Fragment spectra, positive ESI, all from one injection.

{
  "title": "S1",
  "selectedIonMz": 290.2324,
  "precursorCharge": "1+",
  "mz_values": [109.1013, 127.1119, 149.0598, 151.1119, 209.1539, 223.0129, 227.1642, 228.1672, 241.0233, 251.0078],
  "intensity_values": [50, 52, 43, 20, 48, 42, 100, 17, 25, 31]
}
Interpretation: Best ion formula, uncertain: C15H32NO4+. It comes off at 168 s.
Annotated peaks: 227.1642 = C13H23O3+ loss of C2H9NO | 209.1539 = C13H21O2+ loss of C2H11NO2 | 151.1119 = C10H15O+ | 127.1119 = C8H15O+ | 109.1013 = C8H13+

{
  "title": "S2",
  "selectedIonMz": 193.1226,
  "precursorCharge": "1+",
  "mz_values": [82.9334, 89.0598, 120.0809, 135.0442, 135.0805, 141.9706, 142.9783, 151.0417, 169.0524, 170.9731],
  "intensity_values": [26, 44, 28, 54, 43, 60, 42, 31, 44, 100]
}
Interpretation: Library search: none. No formula scored well. Low-mass fragments fit 120.0809 C8H10N+, 89.0598 C4H9O2+. Possible markers: 120.0809 (phenylalanine immonium), 89.0598 (polyethylene glycol unit). It comes off at 169 s.

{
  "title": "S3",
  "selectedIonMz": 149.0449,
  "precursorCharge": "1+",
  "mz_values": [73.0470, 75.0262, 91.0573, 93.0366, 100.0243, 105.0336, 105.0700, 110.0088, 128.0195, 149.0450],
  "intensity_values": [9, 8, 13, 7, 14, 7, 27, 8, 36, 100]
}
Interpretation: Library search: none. No formula scored well. It comes off at 169 s.

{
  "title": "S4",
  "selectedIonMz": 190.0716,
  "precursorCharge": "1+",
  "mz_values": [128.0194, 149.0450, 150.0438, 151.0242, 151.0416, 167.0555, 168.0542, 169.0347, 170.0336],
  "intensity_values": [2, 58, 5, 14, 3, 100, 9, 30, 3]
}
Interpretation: Likely siloxane background ion. It comes off at 169 s.

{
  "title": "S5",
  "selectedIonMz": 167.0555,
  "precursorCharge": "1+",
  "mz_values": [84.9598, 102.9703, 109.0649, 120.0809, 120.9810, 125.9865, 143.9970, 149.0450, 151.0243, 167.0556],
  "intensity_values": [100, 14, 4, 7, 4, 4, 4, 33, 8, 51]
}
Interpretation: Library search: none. No formula scored well. Losses from the precursor: H2O to 149.0450. It comes off at 170 s.

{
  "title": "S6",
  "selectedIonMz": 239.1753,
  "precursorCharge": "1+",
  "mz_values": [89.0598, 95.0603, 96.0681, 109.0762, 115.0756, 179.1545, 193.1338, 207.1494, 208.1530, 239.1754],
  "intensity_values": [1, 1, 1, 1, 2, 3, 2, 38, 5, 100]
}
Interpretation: C13H23N2O2+; most likely C13H22N2O2 as [M+H]+. No structure assigned. It comes off at 170 s.
Annotated peaks: 239.1754 = precursor | 207.1494 = C12H19N2O+ loss of CH4O | 193.1338 = C11H17N2O+ loss of C2H6O | 179.1545 = C11H19N2+ loss of C2H4O2 | 115.0756 = C6H11O2+

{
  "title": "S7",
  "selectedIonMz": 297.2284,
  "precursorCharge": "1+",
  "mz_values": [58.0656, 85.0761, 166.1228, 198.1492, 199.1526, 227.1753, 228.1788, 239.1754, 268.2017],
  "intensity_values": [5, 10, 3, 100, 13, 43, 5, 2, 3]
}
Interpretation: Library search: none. Formula candidates: C15H29N4O2+ 0.64. The first would be C15H28N4O2 as [M+H]+. Assuming C15H29N4O2+: assigned ions: 227.1753 C12H23N2O2+, 198.1492 C11H20NO2+, 85.0761 C4H9N2+, 58.0656 C3H8N+. It comes off at 172 s.

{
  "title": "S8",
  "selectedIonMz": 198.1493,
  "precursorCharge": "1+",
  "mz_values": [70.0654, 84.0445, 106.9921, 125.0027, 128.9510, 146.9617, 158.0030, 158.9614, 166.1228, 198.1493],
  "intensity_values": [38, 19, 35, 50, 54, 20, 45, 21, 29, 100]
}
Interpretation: Composition C11H20NO2+; not identified further. This ion alone may not settle the call. It comes off at 172 s.
Annotated peaks: 198.1493 = precursor | 166.1228 = C10H16NO+ loss of CH4O | 84.0445 = C4H6NO+ | 70.0654 = C4H8N+

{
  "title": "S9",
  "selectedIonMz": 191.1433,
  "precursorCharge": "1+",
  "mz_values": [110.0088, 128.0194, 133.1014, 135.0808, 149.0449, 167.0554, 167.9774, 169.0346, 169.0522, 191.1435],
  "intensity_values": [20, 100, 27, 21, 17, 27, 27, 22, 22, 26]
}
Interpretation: Best ion formula, uncertain: C13H19O+. Much of the strong signal is not assigned to this ion. It comes off at 173 s.

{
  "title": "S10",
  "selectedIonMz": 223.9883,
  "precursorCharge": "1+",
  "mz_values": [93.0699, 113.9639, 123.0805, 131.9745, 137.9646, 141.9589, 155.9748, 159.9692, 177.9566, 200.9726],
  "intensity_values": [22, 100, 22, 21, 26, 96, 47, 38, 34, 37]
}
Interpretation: Likely inorganic or metal-containing ion. This scan alone may not settle the call. It comes off at 173 s.

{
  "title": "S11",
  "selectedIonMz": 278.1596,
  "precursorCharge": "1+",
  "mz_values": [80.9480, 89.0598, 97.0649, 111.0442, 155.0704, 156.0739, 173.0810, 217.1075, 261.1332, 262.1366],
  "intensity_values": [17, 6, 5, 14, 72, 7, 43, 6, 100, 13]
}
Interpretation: [M+NH4]+ of C12H20O6; best candidate, uncertain: 1,4,7,10-tetraoxacyclohexadecane-11,16-dione, O=C1CCCCC(=O)OCCOCCOCCO1. It comes off at 173 s.
Candidates for C12H20O6 [M+NH4]+, with the chance of each: 1,4,7,10-tetraoxacyclohexadecane-11,16-dione, O=C1CCCCC(=O)OCCOCCOCCO1: 0.60 | something else: 0.40
Annotated peaks: 261.1332 = C12H21O6+ loss of NH3 | 217.1075 = C10H17O5+ loss of C2H7NO | 173.0810 = C8H13O4+ | 111.0442 = C6H7O2+ | 97.0649 = C6H9O+ | 89.0598 = C4H9O2+

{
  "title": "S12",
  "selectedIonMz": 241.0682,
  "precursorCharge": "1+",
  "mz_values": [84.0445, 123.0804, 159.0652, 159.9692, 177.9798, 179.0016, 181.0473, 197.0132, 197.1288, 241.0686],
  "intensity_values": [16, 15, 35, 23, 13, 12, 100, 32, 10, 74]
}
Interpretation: [M+Na]+ of C9H14O6; best candidate, uncertain: triacetin, CC(=O)OCC(COC(C)=O)OC(C)=O. It comes off at 175 s.
Candidates for C9H14O6 [M+Na]+, with the chance of each: triacetin, CC(=O)OCC(COC(C)=O)OC(C)=O: 0.57 | something else: 0.43
Annotated peaks: 241.0686 = precursor | 181.0473 = C7H10NaO4+ loss of C2H4O2 | 159.0652 = C7H11O4+ loss of C2H3NaO2 | 123.0804 = C8H11O+

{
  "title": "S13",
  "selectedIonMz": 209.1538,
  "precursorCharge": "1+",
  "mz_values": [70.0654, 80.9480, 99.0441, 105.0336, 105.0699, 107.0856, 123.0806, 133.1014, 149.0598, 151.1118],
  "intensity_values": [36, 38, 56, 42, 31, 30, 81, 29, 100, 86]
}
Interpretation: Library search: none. No formula scored well. Low-mass fragments fit 133.1014 C10H13+, 107.0856 C8H11+, 105.0699 C8H9+. It comes off at 175 s.

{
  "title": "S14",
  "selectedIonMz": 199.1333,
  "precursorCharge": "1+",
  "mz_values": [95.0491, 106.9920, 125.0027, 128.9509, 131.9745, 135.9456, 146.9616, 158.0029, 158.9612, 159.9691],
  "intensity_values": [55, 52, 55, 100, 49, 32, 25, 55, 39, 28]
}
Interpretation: Best ion formula, uncertain: C11H19O3+. Much of the strong signal is not assigned to this ion. It comes off at 176 s.

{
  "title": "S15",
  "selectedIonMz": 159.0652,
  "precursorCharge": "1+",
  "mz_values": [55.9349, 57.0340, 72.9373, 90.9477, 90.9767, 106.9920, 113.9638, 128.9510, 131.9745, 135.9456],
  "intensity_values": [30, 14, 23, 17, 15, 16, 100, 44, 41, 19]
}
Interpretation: Composition C7H11O4+; not identified further. This scan alone may not settle the call. Much of the strong signal is not assigned to this ion. It comes off at 177 s.

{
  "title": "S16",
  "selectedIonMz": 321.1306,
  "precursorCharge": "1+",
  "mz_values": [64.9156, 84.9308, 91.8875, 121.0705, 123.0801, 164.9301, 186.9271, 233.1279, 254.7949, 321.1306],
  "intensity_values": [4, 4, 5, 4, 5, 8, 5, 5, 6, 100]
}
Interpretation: Composition C15H22NaO6+; not identified further. This ion alone may not settle the call. It comes off at 177 s.

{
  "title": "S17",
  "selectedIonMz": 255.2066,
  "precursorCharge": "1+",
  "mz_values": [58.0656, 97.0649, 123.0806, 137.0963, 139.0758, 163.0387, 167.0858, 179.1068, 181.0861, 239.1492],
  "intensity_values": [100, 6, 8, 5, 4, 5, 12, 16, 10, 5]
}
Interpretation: Best ion formula, uncertain: C14H27N2O2+. It comes off at 178 s.
Annotated peaks: 139.0758 = C8H11O2+ | 137.0963 = C9H13O+ | 123.0806 = C8H11O+ | 97.0649 = C6H9O+ | 58.0656 = C3H8N+

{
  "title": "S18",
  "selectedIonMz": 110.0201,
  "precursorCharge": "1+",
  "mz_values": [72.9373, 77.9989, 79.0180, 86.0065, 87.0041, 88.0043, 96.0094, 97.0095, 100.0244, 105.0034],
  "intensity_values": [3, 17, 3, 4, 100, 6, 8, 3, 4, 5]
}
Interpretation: Probably not a sample metabolite as such: magnesium adduct ion, MgC2H4N3O+. This scan alone may not settle the call. It comes off at 179 s.

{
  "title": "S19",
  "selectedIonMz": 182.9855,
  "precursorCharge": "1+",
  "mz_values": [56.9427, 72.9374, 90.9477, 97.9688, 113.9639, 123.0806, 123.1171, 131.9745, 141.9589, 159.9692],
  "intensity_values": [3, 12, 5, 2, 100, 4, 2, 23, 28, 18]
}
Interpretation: Likely inorganic or metal-containing ion. It comes off at 179 s.

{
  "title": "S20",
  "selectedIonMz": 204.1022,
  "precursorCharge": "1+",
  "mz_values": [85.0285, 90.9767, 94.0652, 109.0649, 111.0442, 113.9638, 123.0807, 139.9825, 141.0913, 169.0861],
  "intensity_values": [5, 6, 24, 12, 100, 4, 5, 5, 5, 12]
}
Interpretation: C12H14NO2+; most likely C12H13NO2 as [M+H]+. No structure assigned. It comes off at 179 s.
Candidates for C12H13NO2 [M+H]+, with the chance of each: [5-(anilinomethyl)furan-2-yl]methanol, OCc1ccc(CNc2ccccc2)o1: 0.11 | something else: 0.89
Annotated peaks: 123.0807 = C8H11O+ loss of C4H3NO | 111.0442 = C6H7O2+ loss of C6H7N | 109.0649 = C7H9O+ loss of C5H5NO | 94.0652 = C6H8N+ | 85.0285 = C4H5O2+

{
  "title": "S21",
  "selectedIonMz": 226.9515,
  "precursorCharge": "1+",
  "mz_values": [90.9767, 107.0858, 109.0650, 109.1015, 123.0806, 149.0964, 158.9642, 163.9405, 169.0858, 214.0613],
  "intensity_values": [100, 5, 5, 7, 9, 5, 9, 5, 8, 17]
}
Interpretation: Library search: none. No formula scored well. It comes off at 179 s.

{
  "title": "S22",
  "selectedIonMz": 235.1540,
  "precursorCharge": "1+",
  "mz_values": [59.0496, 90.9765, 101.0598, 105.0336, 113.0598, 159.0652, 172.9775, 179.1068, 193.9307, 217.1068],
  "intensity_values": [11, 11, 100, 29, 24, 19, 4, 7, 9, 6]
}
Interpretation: Best ion formula, uncertain: C11H23O5+. It comes off at 180 s.
Annotated peaks: 113.0598 = C6H9O2+ | 105.0336 = C7H5O+ | 101.0598 = C5H9O2+ | 59.0496 = C3H7O+

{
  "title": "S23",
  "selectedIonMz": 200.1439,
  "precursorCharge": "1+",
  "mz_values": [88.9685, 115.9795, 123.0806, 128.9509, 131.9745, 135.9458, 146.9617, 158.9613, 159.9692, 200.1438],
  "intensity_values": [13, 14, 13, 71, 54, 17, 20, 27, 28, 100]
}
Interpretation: Likely inorganic or metal-containing ion. It comes off at 180 s.

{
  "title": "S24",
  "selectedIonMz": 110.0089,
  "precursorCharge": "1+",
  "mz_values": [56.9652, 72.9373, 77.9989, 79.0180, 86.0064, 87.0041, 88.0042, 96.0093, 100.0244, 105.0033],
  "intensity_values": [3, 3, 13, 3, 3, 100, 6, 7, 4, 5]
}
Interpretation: Probably not a sample metabolite as such: magnesium adduct ion, MgC3H4NO2+. It comes off at 180 s.

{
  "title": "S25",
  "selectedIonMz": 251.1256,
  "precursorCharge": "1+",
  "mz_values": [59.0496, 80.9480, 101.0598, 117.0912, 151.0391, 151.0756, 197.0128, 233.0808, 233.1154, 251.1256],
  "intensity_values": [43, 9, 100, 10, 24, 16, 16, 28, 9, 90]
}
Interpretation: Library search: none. No formula scored well. Low-mass fragments fit 117.0912 C6H13O2+, 59.0496 C3H7O+. It comes off at 181 s.

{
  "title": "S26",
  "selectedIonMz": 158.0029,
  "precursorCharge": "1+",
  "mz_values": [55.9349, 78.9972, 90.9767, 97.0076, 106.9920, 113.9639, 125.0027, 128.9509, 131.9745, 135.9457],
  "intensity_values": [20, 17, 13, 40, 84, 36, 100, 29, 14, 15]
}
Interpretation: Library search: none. No formula scored well. It comes off at 183 s.

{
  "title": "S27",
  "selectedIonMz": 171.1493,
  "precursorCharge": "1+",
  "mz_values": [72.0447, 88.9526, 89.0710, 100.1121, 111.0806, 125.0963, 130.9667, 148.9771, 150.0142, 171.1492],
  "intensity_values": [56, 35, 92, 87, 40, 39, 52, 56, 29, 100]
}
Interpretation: C9H19N2O+; most likely C9H18N2O as [M+H]+. No structure assigned. It comes off at 185 s.
Annotated peaks: 171.1492 = precursor | 125.0963 = C8H13O+ loss of CH6N2 | 111.0806 = C7H11O+ loss of C2H8N2 | 100.1121 = C6H14N+ loss of C3H5NO | 89.0710 = C3H9N2O+ loss of C6H10 | 72.0447 = C3H6NO+ loss of C6H13N

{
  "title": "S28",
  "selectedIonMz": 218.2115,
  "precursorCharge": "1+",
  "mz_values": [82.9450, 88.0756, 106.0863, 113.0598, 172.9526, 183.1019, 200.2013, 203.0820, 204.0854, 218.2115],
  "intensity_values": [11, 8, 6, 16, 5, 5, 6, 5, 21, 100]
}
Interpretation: Composition C12H28NO2+; not identified further. It comes off at 185 s.

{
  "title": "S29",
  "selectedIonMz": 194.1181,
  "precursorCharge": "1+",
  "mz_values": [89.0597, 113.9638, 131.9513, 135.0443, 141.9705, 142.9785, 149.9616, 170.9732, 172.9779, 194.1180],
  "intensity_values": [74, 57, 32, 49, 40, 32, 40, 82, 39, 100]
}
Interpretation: Best ion formula, uncertain: C11H16NO2+. This scan alone may not settle the call. Much of the strong signal is not assigned to this ion. It comes off at 186 s.

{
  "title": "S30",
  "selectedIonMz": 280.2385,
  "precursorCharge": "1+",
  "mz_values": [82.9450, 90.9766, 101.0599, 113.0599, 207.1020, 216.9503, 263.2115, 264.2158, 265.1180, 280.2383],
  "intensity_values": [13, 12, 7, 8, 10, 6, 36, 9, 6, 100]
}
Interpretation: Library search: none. No formula scored well. Losses from the precursor: NH3 to 263.2115. It comes off at 186 s.

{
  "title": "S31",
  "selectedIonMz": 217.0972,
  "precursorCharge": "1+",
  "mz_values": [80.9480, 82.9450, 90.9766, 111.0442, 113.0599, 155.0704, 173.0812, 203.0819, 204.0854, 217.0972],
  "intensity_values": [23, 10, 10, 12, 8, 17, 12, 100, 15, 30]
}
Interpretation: C12H13N2O2+; most likely C12H12N2O2 as [M+H]+. No structure assigned. It comes off at 187 s.
Candidates for C12H14N2O3 [M+H-H2O]+, with the chance of each: 2-Methoxyidazoxan, COC1(C2=NCCN2)COc2ccccc2O1: 0.14 | something else: 0.86
Annotated peaks: 217.0972 = precursor | 203.0819 = C11H11N2O2+ loss of CH2 | 113.0599 = C6H9O2+ | 111.0442 = C6H7O2+

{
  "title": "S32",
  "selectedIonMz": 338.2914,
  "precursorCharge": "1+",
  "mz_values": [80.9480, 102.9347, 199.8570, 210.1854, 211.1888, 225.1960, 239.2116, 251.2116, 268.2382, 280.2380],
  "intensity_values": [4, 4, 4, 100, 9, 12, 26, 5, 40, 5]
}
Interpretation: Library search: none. No formula scored well. It comes off at 187 s.

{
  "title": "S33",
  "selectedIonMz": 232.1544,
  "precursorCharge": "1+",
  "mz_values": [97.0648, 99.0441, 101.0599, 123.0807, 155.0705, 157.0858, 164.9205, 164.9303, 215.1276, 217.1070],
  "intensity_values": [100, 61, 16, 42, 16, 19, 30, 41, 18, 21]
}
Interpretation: C11H22NO4+; most likely C11H18O4 as [M+NH4]+. No structure assigned. It comes off at 187 s.
Annotated peaks: 215.1276 = C11H19O4+ loss of NH3 | 157.0858 = C8H13O3+ loss of C3H9NO | 155.0705 = C8H11O3+ loss of C3H11NO | 123.0807 = C8H11O+ | 101.0599 = C5H9O2+ | 99.0441 = C5H7O2+ | 97.0648 = C6H9O+

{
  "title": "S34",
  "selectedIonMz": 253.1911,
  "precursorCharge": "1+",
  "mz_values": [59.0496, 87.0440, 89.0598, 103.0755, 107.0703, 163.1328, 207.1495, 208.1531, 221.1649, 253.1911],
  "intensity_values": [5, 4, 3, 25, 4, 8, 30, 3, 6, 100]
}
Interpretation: Best ion formula, uncertain: C14H25N2O2+. This scan alone may not settle the call. It comes off at 188 s.
Annotated peaks: 253.1911 = precursor | 221.1649 = C13H21N2O+ loss of CH4O | 207.1495 = C12H19N2O+ loss of C2H6O | 103.0755 = C5H11O2+ | 87.0440 = C4H7O2+ | 59.0496 = C3H7O+

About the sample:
Run details: blank injection
